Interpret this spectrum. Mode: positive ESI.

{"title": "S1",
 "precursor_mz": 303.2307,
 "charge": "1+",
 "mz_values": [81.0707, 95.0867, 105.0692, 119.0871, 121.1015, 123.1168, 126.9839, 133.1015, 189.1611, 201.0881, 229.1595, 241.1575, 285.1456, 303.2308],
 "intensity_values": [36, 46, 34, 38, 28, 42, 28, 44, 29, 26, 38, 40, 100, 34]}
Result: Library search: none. Formula: undetermined. By mass alone: 123.1168 C9H15+.

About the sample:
Organism: Homo sapiens
Acquired on: 6545 Q-TOF LC/MS
Title: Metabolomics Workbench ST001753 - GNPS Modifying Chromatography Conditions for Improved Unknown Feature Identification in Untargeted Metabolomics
Tags: GNPS
